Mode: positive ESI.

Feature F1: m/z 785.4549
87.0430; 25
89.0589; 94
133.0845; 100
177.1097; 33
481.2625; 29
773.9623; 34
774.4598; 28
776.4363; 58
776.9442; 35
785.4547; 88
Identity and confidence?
Low-mass fragments fit 89.0589 C4H9O2+, 87.0430 C4H7O2+. tR 3.7 min.

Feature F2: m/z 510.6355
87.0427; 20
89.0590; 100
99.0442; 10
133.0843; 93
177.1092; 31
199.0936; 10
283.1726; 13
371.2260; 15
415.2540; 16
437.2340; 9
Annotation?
Low-mass fragments fit 89.0590 C4H9O2+, 87.0427 C4H7O2+. tR 3.7 min.

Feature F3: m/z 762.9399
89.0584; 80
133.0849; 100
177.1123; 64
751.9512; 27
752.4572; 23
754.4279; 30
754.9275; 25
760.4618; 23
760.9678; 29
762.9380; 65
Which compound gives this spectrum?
Low-mass fragments fit 89.0584 C4H9O2+. tR 3.7 min.

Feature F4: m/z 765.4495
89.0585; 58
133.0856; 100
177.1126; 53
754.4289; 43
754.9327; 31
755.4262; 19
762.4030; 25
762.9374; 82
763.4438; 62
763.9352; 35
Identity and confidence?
Low-mass fragments fit 89.0585 C4H9O2+. tR 3.7 min.

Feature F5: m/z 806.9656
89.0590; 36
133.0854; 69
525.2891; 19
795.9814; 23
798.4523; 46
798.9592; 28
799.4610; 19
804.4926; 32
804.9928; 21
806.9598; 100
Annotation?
Low-mass fragments fit 89.0590 C4H9O2+. tR 3.7 min.

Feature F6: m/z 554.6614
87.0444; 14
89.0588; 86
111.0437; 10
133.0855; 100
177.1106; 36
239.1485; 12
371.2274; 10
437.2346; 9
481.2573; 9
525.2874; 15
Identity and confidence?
Low-mass fragments fit 89.0588 C4H9O2+, 87.0444 C4H7O2+. tR 3.8 min.

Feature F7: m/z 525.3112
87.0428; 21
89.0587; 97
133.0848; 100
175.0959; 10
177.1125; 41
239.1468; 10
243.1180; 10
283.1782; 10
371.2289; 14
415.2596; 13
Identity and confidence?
Low-mass fragments fit 89.0587 C4H9O2+, 87.0428 C4H7O2+. tR 3.8 min.

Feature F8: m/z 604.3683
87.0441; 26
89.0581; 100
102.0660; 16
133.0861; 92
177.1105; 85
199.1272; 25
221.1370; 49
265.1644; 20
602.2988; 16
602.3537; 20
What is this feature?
Tentative composition C30H54NO11+. A better scan would help confirm this. Confidence 0.85. tR 3.8 min.
Fragment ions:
- 87.0441: C4H7O2+
- 89.0581: C4H9O2+
- 133.0861: C6H13O3+
- 177.1105: C8H17O4+
- 221.1370: C10H21O5+
- 265.1644: C12H25O6+

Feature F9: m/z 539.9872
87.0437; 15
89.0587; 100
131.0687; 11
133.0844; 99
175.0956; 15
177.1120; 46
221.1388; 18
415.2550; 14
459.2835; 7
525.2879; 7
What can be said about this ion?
Low-mass fragments fit 89.0587 C4H9O2+, 87.0437 C4H7O2+. tR 3.8 min.

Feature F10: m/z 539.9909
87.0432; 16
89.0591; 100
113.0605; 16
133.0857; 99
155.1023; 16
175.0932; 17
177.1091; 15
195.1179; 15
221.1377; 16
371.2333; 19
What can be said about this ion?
Low-mass fragments fit 89.0591 C4H9O2+, 87.0432 C4H7O2+. tR 3.8 min.

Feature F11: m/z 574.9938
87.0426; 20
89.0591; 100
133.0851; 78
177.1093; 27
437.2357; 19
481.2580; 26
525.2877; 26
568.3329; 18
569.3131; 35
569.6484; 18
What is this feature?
Low-mass fragments fit 89.0591 C4H9O2+, 87.0426 C4H7O2+. tR 3.8 min.

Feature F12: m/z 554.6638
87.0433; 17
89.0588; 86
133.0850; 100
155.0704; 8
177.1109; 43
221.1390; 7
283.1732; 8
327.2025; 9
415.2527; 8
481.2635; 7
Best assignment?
Low-mass fragments fit 89.0588 C4H9O2+, 87.0433 C4H7O2+. tR 3.8 min.

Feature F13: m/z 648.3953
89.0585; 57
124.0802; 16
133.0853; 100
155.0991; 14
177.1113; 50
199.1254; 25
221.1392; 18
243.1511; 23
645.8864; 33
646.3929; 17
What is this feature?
Tentative composition C32H58NO12+. Confidence 0.55. tR 3.8 min.
Fragment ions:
- 89.0585: C4H9O2+
- 133.0853: C6H13O3+
- 177.1113: C8H17O4+

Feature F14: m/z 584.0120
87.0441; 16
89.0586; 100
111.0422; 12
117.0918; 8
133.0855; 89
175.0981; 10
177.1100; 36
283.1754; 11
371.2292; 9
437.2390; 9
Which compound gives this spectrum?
Low-mass fragments fit 89.0586 C4H9O2+, 87.0441 C4H7O2+. tR 3.8 min.

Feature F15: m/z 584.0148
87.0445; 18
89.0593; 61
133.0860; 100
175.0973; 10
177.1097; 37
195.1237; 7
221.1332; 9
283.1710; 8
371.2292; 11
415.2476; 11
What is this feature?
Low-mass fragments fit 89.0593 C4H9O2+, 87.0445 C4H7O2+. tR 3.8 min.

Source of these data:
Organism or sample type: Homo sapiens
MS platform: maXis
Study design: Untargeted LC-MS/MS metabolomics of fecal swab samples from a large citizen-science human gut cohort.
Material: feces
Clinical group: unhealthy (not otherwise specified)
Extract: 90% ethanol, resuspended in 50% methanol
Study: AmericanGut3K dataset
